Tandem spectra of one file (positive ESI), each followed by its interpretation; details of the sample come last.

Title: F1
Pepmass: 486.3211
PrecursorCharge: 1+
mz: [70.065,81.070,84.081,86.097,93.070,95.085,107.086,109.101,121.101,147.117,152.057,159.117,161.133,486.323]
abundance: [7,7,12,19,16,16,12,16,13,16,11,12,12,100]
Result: Best ion formula, uncertain: C29H44NO5+. It comes off at 4.1 min.
Annotated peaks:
  70.065 = C4H8N+
  81.070 = C6H9+
  84.081 = C5H10N+
  86.097 = C5H12N+
  93.070 = C7H9+
  95.085 = C7H11+
  107.086 = C8H11+
  109.101 = C8H13+
  121.101 = C9H13+
  147.117 = C11H15+
  159.117 = C12H15+
  161.133 = C12H17+
  486.323 = precursor

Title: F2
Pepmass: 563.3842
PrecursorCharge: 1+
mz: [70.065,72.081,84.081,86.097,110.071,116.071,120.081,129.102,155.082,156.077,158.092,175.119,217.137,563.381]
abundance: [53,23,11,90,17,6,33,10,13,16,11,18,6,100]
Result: Best ion formula, uncertain: C30H51N4O6+. It comes off at 3.8 min.
Annotated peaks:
  70.065 = C4H8N+
  72.081 = C4H10N+
  84.081 = C5H10N+
  86.097 = C5H12N+
  110.071 = C5H8N3+
  116.071 = C5H10NO2+
  120.081 = C8H10N+
  129.102 = C6H13N2O+
  155.082 = C7H11N2O2+
  156.077 = C6H10N3O2+
  158.092 = C6H12N3O2+
  175.119 = C6H15N4O2+
  563.381 = precursor

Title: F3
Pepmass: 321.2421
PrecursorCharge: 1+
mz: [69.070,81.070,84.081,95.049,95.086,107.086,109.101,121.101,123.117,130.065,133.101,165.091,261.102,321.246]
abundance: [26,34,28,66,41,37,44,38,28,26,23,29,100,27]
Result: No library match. Formula: undetermined. Small ions: 133.101 C10H13+, 123.117 C9H15+, 121.101 C9H13+, 109.101 C8H13+, 107.086 C8H11+, 95.086 C7H11+, 95.049 C6H7O+, 84.081 C5H10N+, 81.070 C6H9+, 69.070 C5H9+. Possible markers: 84.081 (lysine or pipecolate immonium). It comes off at 4.1 min.

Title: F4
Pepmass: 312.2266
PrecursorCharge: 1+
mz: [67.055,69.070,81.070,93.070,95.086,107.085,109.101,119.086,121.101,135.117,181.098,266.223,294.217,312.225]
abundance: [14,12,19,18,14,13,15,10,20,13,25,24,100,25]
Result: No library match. Candidate ion formulas, none certain: C16H30N3O3+ 0.79. Top candidate: [M+H]+ of C16H29N3O3. If C16H30N3O3+: peaks explained: 294.217 C16H28N3O2+, 266.223 C15H28N3O+, 181.098 C9H13N2O2+, 135.117 C10H15+, 121.101 C9H13+, 119.086 C9H11+, 109.101 C8H13+, 107.085 C8H11+, 95.086 C7H11+, 93.070 C7H9+, 81.070 C6H9+, 69.070 C5H9+, 67.055 C5H7+. Mass differences fit H2O to 294.217, CH2O2 to 266.223. It comes off at 4.0 min.

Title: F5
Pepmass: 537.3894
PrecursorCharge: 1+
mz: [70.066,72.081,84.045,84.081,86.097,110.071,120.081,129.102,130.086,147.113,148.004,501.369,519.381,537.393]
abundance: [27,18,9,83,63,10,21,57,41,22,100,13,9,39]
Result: [M+H]+ of C30H52N2O6; probably Lys-CA, CC(CCC(=O)NC(CCCCN)C(=O)O)C1CCC2C3C(O)CC4CC(O)CCC4(C)C3CC(O)C12C or a near isomer. It comes off at 3.6 min.
Structure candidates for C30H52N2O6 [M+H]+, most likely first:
  Lys-CA, CC(CCC(=O)NC(CCCCN)C(=O)O)C1CCC2C3C(O)CC4CC(O)CCC4(C)C3CC(O)C12C 0.30
  not listed 0.70
Annotated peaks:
  70.066 = C4H8N+
  72.081 = C4H10N+
  84.045 = C4H6NO+
  84.081 = C5H10N+
  86.097 = C5H12N+
  120.081 = C8H10N+
  129.102 = C6H13N2O+
  130.086 = C6H12NO2+
  147.113 = C6H15N2O2+
  501.369 = C30H49N2O4+ loss of 2 H2O
  519.381 = C30H51N2O5+ loss of H2O
  537.393 = precursor

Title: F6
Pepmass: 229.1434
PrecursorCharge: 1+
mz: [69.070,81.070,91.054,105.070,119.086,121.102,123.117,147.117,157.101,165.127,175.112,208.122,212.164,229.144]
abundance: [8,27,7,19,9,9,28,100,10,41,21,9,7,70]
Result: Likely the lipid FA 12:2;O2 (C12H20O4, [M+H]+). It comes off at 4.0 min.
Annotated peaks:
  69.070 = C5H9+
  81.070 = C6H9+
  91.054 = C7H7+
  105.070 = C8H9+
  119.086 = C9H11+
  121.102 = C9H13+
  123.117 = C9H15+
  147.117 = C11H15+ loss of CH6O4
  157.101 = C12H13+ loss of H8O4
  165.127 = C11H17O+ loss of CH2O2 + H2O
  175.112 = C12H15O+ loss of 3 H2O
  229.144 = precursor

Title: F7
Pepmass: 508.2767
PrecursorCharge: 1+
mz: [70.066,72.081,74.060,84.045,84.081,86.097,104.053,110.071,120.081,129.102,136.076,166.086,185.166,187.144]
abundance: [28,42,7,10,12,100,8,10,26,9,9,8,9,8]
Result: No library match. Candidate ion formulas, none certain: C24H38N5O7+ 0.12. Small ions: 136.076 C8H10NO+, 129.102 C6H13N2O+, 120.081 C8H10N+, 86.097 C5H12N+, 84.081 C5H10N+, 84.045 C4H6NO+, 74.060 C3H8NO+, 72.081 C4H10N+, 70.066 C4H8N+. Possible markers: 120.081 (phenylalanine immonium), 86.097 (leucine or isoleucine immonium), 70.066 (proline immonium). It comes off at 3.0 min.

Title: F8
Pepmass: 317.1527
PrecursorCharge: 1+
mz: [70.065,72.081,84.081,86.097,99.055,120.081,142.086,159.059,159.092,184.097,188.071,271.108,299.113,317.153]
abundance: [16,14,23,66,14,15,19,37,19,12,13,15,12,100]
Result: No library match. Candidate ion formulas, none certain: C14H25N2O4S+ 0.29. Small ions: 159.092 C10H11N2+, 142.086 C7H12NO2+, 120.081 C8H10N+, 99.055 C4H7N2O+, 86.097 C5H12N+, 84.081 C5H10N+, 72.081 C4H10N+, 70.065 C4H8N+. Possible markers: 159.092 (tryptophan immonium), 120.081 (phenylalanine immonium), 86.097 (leucine or isoleucine immonium). It comes off at 2.9 min.

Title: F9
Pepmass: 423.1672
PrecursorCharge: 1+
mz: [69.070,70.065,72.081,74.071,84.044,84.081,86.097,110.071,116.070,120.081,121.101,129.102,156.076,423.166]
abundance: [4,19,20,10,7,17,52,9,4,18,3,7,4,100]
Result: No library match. Formula: undetermined. Small ions: 156.076 C6H10N3O2+, 121.101 C9H13+, 120.081 C8H10N+, 116.070 C5H10NO2+, 110.071 C5H8N3+, 86.097 C5H12N+, 84.081 C5H10N+, 84.044 C4H6NO+, 74.071 C2H8N3+, 72.081 C4H10N+, 70.065 C4H8N+, 69.070 C5H9+. Possible markers: 120.081 (phenylalanine immonium), 110.071 (histidine immonium), 86.097 (leucine or isoleucine immonium). It comes off at 3.5 min.

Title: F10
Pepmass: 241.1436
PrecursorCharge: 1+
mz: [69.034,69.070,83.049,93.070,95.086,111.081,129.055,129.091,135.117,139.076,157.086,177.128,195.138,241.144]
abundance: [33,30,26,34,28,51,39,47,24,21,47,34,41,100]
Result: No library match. Formula: undetermined. Mass differences fit CH2O2 to 195.138, CH2O2 + H2O to 177.128, C6H10O4 to 95.086. Small ions: 157.086 C8H13O3+, 135.117 C10H15+, 129.091 C7H13O2+, 129.055 C6H9O3+, 111.081 C7H11O+, 95.086 C7H11+, 93.070 C7H9+, 83.049 C5H7O+, 69.070 C5H9+, 69.034 C4H5O+. It comes off at 3.1 min.

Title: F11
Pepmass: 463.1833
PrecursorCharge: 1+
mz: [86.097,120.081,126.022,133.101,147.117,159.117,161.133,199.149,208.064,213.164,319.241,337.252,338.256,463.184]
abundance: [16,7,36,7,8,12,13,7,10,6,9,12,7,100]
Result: Tentatively Diferuloyl putrescine, COc1cc(C=CC(=O)NCCCCNC(=O)C=Cc2ccc(O)c(OC)c2)ccc1O (C24H28N2O6, [M+Na]+). This ion alone may not settle the call. It comes off at 3.8 min.
Annotated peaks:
  86.097 = C5H12N+
  120.081 = C8H10N+
  133.101 = C10H13+
  147.117 = C11H15+
  159.117 = C12H15+
  161.133 = C12H17+
  199.149 = C15H19+
  208.064 = C13H8N2O+•
  213.164 = C16H21+
  463.184 = precursor

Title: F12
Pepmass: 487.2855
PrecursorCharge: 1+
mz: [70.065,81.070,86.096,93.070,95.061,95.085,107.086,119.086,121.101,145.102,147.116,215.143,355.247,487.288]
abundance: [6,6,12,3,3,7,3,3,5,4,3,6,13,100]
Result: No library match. Formula: undetermined. Small ions: 147.116 C11H15+, 145.102 C11H13+, 121.101 C9H13+, 119.086 C9H11+, 107.086 C8H11+, 95.085 C7H11+, 95.061 C5H7N2+, 93.070 C7H9+, 86.096 C5H12N+, 81.070 C6H9+, 70.065 C4H8N+. Possible markers: 86.096 (leucine or isoleucine immonium), 70.065 (proline immonium). It comes off at 4.0 min.

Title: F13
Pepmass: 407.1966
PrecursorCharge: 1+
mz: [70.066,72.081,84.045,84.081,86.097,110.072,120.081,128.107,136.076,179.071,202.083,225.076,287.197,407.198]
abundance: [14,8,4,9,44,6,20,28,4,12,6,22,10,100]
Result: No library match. Formula: undetermined. Small ions: 136.076 C8H10NO+, 120.081 C8H10N+, 86.097 C5H12N+, 84.081 C5H10N+, 84.045 C4H6NO+, 72.081 C4H10N+, 70.066 C4H8N+. Possible markers: 120.081 (phenylalanine immonium), 86.097 (leucine or isoleucine immonium), 84.081 (lysine or pipecolate immonium). It comes off at 3.2 min.

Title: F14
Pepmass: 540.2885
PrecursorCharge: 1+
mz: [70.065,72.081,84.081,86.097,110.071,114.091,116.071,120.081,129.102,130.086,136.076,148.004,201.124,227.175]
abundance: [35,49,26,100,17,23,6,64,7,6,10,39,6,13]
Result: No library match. Formula: undetermined. Small ions: 136.076 C8H10NO+, 120.081 C8H10N+, 116.071 C5H10NO2+, 110.071 C5H8N3+, 86.097 C5H12N+, 84.081 C5H10N+, 72.081 C4H10N+, 70.065 C4H8N+. Possible markers: 120.081 (phenylalanine immonium), 110.071 (histidine immonium), 86.097 (leucine or isoleucine immonium). It comes off at 3.7 min.

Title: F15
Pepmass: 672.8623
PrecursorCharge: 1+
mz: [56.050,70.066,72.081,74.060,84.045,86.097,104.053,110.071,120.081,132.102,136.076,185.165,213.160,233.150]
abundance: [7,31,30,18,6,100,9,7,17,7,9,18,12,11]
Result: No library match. Formula: undetermined. Small ions: 132.102 C6H14NO2+, 120.081 C8H10N+, 86.097 C5H12N+, 84.045 C4H6NO+, 74.060 C3H8NO+, 72.081 C4H10N+, 70.066 C4H8N+, 56.050 C3H6N+. Possible markers: 120.081 (phenylalanine immonium), 86.097 (leucine or isoleucine immonium), 70.066 (proline immonium). It comes off at 3.7 min.

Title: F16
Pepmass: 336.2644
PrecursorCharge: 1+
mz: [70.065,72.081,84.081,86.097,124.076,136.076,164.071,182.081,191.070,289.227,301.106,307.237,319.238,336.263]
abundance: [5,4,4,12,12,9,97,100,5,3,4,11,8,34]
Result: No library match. Formula: undetermined. Small ions: 86.097 C5H12N+, 70.065 C4H8N+. It comes off at 3.3 min.

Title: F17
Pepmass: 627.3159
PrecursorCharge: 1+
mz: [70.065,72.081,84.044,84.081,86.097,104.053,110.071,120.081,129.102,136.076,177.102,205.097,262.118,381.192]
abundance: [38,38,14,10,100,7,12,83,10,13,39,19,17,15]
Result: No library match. Formula: undetermined. Small ions: 136.076 C8H10NO+, 129.102 C6H13N2O+, 120.081 C8H10N+, 110.071 C5H8N3+, 86.097 C5H12N+, 84.081 C5H10N+, 84.044 C4H6NO+, 72.081 C4H10N+, 70.065 C4H8N+. Possible markers: 120.081 (phenylalanine immonium), 86.097 (leucine or isoleucine immonium), 70.065 (proline immonium). It comes off at 3.4 min.

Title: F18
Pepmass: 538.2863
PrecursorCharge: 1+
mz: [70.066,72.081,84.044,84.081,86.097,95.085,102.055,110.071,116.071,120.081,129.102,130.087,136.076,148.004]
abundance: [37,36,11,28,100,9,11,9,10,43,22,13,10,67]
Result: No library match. Formula: undetermined. Small ions: 130.087 C6H12NO2+, 120.081 C8H10N+, 116.071 C5H10NO2+, 110.071 C5H8N3+, 102.055 C4H8NO2+, 95.085 C7H11+, 86.097 C5H12N+, 84.081 C5H10N+, 84.044 C4H6NO+, 72.081 C4H10N+, 70.066 C4H8N+. Possible markers: 120.081 (phenylalanine immonium), 84.081 (lysine or pipecolate immonium), 70.066 (proline immonium). It comes off at 3.6 min.

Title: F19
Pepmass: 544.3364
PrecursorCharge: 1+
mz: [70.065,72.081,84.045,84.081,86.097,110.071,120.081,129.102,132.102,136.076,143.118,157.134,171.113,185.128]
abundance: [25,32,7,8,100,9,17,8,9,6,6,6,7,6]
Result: Best ion formula, uncertain: C25H46N5O8+. It comes off at 3.1 min.
Annotated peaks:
  70.065 = C4H8N+
  72.081 = C4H10N+
  84.045 = C4H6NO+
  84.081 = C5H10N+
  86.097 = C5H12N+
  110.071 = C5H8N3+
  120.081 = C8H10N+
  129.102 = C6H13N2O+
  132.102 = C6H14NO2+
  136.076 = C8H10NO+
  143.118 = C7H15N2O+
  157.134 = C8H17N2O+
  171.113 = C8H15N2O2+
  185.128 = C9H17N2O2+

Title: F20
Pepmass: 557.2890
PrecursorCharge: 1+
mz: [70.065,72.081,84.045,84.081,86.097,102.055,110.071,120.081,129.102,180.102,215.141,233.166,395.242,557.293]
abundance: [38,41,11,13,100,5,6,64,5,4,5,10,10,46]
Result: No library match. Formula: undetermined. Small ions: 129.102 C6H13N2O+, 120.081 C8H10N+, 110.071 C5H8N3+, 102.055 C4H8NO2+, 86.097 C5H12N+, 84.081 C5H10N+, 84.045 C4H6NO+, 72.081 C4H10N+, 70.065 C4H8N+. Possible markers: 120.081 (phenylalanine immonium), 70.065 (proline immonium). It comes off at 3.7 min.

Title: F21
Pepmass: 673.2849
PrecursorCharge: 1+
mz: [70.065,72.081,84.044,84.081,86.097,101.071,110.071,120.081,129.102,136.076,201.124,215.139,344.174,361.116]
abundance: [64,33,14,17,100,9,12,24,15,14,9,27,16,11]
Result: Best ion formula, uncertain: C34H42N4NaO9+. A better scan would help confirm this. It comes off at 3.4 min.
Annotated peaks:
  70.065 = C4H8N+
  72.081 = C4H10N+
  84.044 = C4H6NO+
  84.081 = C5H10N+
  86.097 = C5H12N+
  101.071 = C4H9N2O+
  110.071 = C5H8N3+
  120.081 = C8H10N+
  129.102 = C6H13N2O+
  136.076 = C8H10NO+
  201.124 = C9H17N2O3+
  215.139 = C10H19N2O3+
  344.174 = C20H23N3NaO+

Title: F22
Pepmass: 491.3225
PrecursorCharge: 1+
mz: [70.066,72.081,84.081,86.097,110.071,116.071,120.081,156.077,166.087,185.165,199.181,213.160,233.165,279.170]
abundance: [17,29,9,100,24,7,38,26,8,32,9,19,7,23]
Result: Tentatively CC(C)CC(N)C(=O)NC(CC(C)C)C(=O)NC(C(=O)NC(Cc1ccccc1)C(=O)O)C(C)C or a related isomer (C26H42N4O5, [M+H]+). It comes off at 3.6 min.
Annotated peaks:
  70.066 = C4H8N+
  72.081 = C4H10N+
  84.081 = C5H10N+
  86.097 = C5H12N+
  110.071 = C5H8N3+
  116.071 = C5H10NO2+
  120.081 = C8H10N+
  156.077 = C6H10N3O2+
  166.087 = C9H12NO2+
  185.165 = C10H21N2O+
  199.181 = C11H23N2O+
  213.160 = C11H21N2O2+
  233.165 = C14H21N2O+
  279.170 = C15H23N2O3+

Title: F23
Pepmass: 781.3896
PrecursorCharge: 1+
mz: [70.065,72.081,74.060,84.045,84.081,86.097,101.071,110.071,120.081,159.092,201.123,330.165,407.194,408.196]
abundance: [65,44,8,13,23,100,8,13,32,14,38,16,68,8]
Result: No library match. Formula: undetermined. Small ions: 159.092 C10H11N2+, 120.081 C8H10N+, 110.071 C5H8N3+, 101.071 C4H9N2O+, 86.097 C5H12N+, 84.081 C5H10N+, 84.045 C4H6NO+, 74.060 C3H8NO+, 72.081 C4H10N+, 70.065 C4H8N+. Possible markers: 120.081 (phenylalanine immonium), 86.097 (leucine or isoleucine immonium), 84.081 (lysine or pipecolate immonium). It comes off at 3.5 min.

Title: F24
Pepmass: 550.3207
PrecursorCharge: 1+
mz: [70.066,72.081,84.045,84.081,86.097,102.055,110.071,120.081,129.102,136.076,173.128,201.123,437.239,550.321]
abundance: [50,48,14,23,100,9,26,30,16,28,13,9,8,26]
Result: Ion C25H45N5NaO7+, likely [M+Na]+ of C25H45N5O7; structure open. This ion alone may not settle the call. It comes off at 3.1 min.
Annotated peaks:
  70.066 = C4H8N+
  72.081 = C4H10N+
  84.045 = C4H6NO+
  84.081 = C5H10N+
  86.097 = C5H12N+
  102.055 = C4H8NO2+
  110.071 = C5H8N3+
  120.081 = C8H10N+
  129.102 = C6H13N2O+
  136.076 = C8H10NO+
  173.128 = C8H17N2O2+
  201.123 = C9H17N2O3+
  550.321 = precursor

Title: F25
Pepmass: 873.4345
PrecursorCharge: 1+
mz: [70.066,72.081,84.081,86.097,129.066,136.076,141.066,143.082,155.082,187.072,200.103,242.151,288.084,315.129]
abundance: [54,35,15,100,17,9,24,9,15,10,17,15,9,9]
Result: Best ion formula, uncertain: C36H61N10O15+. It comes off at 3.0 min.
Annotated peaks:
  70.066 = C4H8N+
  72.081 = C4H10N+
  84.081 = C5H10N+
  86.097 = C5H12N+
  129.066 = C5H9N2O2+
  136.076 = C8H10NO+
  141.066 = C6H9N2O2+
  143.082 = C6H11N2O2+
  155.082 = C7H11N2O2+
  200.103 = C8H14N3O3+
  242.151 = C11H20N3O3+

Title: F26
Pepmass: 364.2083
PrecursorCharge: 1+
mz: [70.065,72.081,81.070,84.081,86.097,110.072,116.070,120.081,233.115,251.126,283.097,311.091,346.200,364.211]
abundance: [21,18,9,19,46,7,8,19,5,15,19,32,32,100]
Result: Best ion formula, uncertain: C18H31NNaO5+. A better scan would help confirm this. It comes off at 3.3 min.
Annotated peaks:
  70.065 = C4H8N+
  72.081 = C4H10N+
  81.070 = C6H9+
  84.081 = C5H10N+
  86.097 = C5H12N+
  116.070 = C5H10NO2+
  120.081 = C8H10N+
  233.115 = C12H18NaO3+
  251.126 = C12H20NaO4+
  346.200 = C18H29NNaO4+ loss of H2O
  364.211 = precursor

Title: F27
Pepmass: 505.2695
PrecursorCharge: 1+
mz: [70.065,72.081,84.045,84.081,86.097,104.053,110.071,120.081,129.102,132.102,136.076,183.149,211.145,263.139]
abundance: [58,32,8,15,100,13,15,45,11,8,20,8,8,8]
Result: Best ion formula, uncertain: C22H41N4O7S+. It comes off at 3.3 min.
Annotated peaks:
  70.065 = C4H8N+
  72.081 = C4H10N+
  84.045 = C4H6NO+
  84.081 = C5H10N+
  86.097 = C5H12N+
  104.053 = C4H10NS+
  110.071 = C5H8N3+
  120.081 = C8H10N+
  129.102 = C6H13N2O+
  132.102 = C6H14NO2+
  136.076 = C8H10NO+
  183.149 = C10H19N2O+
  211.145 = C11H19N2O2+
  263.139 = C14H19N2O3+

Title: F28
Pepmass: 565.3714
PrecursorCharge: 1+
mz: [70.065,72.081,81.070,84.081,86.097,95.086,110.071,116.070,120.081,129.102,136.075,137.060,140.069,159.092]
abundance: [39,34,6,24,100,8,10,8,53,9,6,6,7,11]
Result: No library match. Formula: undetermined. Small ions: 159.092 C10H11N2+, 120.081 C8H10N+, 116.070 C5H10NO2+, 110.071 C5H8N3+, 95.086 C7H11+, 86.097 C5H12N+, 84.081 C5H10N+, 81.070 C6H9+, 72.081 C4H10N+, 70.065 C4H8N+. Possible markers: 120.081 (phenylalanine immonium), 86.097 (leucine or isoleucine immonium), 84.081 (lysine or pipecolate immonium). It comes off at 4.0 min.

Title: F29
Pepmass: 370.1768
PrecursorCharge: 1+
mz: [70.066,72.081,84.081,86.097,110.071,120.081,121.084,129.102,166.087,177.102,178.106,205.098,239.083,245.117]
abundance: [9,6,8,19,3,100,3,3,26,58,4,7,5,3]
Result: Tentatively Gly-Phe-Phe, NCC(=O)NC(Cc1ccccc1)C(=O)NC(Cc1ccccc1)C(=O)O or a related isomer (C20H23N3O4, [M+H]+). It comes off at 3.2 min.
Structure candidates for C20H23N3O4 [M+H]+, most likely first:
  Gly-Phe-Phe, NCC(=O)NC(Cc1ccccc1)C(=O)NC(Cc1ccccc1)C(=O)O 0.66
  Phe-Gly-Phe, NC(Cc1ccccc1)C(=O)NCC(=O)NC(Cc1ccccc1)C(=O)O 0.05
  not listed 0.29
Annotated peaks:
  70.066 = C4H8N+
  72.081 = C4H10N+
  84.081 = C5H10N+
  86.097 = C5H12N+
  120.081 = C8H10N+
  166.087 = C9H12NO2+
  177.102 = C10H13N2O+
  205.098 = C11H13N2O2+
  239.083 = C14H11N2O2+
